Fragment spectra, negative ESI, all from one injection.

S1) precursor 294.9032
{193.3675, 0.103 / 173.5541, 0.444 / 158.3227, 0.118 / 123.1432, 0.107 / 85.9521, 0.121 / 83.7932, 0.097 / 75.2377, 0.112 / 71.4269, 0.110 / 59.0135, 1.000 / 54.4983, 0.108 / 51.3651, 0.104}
Reads as salt cluster ion (C4H6O8ClK2-). A better scan would help confirm this. Estimated probability 0.93. Retention time: 18.5 min. Energy setting: 35.

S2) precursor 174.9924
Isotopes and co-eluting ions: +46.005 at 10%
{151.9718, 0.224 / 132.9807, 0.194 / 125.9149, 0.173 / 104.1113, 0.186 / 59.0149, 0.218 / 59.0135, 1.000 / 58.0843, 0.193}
Mass differences fit C2H2O to 132.9807. Retention time: 18.5 min. Energy setting: 35.

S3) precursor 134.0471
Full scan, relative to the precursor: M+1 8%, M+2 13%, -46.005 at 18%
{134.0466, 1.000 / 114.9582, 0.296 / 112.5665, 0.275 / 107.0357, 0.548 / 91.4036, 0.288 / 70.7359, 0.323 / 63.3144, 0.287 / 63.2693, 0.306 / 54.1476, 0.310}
Ion formula C5H4N5-; adduct and structure open. A better scan would help confirm this. Much of the strong signal is not assigned to this ion. Retention time: 18.6 min. Energy setting: 35.

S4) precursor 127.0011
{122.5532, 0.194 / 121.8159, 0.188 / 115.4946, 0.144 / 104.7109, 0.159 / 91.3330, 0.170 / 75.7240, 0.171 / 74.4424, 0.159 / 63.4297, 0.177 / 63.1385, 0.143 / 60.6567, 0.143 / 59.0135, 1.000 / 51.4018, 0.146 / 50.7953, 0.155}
Ion formula C3H4NaO4-; adduct and structure open. Another ion of the same compound would help confirm this. Much of the strong signal is not assigned to this ion. Retention time: 18.6 min. Energy setting: 35.

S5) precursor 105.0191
{59.0135, 1.000 = C2H3O2-}
Ion formula C3H5O4-; adduct and structure open. A better scan would help confirm this. Estimated probability 0.98. Retention time: 18.6 min. Energy setting: 35.

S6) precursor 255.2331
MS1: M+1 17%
{255.2326, 0.606 = C16H31O2- (precursor) / 173.5538, 0.063 / 59.0135, 1.000 = C2H3O2-}
Ion formula C16H31O2-; adduct and structure open. A better scan would help confirm this. Estimated probability 0.98. Retention time: 18.6 min. Energy setting: 35.
Chance of each structure for C16H32O2 [M-H]-: Tetradecyl acetate, CCCCCCCCCCCCCCOC(C)=O 22% | tetradecan-2-yl acetate, CCCCCCCCCCCCC(C)OC(C)=O 4% | tetradecan-6-yl acetate, CCCCCCCCC(CCCCC)OC(C)=O 3% | tetradecan-7-yl acetate, CCCCCCCC(CCCCCC)OC(C)=O 3% | something else 68%

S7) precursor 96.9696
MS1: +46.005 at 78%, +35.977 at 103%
{78.9586, 0.405 = CClO2- / 73.6056, 0.075 / 64.0191, 0.079 / 60.9928, 1.000 = CHO3- / 57.6493, 0.077 / 57.1248, 0.088}
CH2ClO3-; most likely CH3ClO3 as [M-H]-. No structure assigned. A better scan would help confirm this. Estimated probability 0.79. Retention time: 18.6 min. Energy setting: 35.
Chance of each structure: chloromethanetriol, OC(O)(O)Cl as [M-H]- 23% | Carbonic acid, O=C(O)O as [M+Cl]- 10% | something else 67%

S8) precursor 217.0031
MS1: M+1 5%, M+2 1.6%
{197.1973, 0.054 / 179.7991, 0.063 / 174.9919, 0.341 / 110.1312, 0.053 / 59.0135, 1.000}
Mass differences fit C2H2O to 174.9919. Retention time: 18.6 min. Energy setting: 35.

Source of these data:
Sample origin: Vibrio cholerae
Mass spectrometer: Thermo Fusion Orbitrap
Study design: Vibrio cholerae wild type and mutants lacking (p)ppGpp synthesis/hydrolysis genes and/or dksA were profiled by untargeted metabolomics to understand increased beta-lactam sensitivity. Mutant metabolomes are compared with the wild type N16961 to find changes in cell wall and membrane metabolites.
Run details: material: bacterial cells; method: hilic neg; genotype: wild type; strain: N16961 background; sample source: Bacterial origin
Project: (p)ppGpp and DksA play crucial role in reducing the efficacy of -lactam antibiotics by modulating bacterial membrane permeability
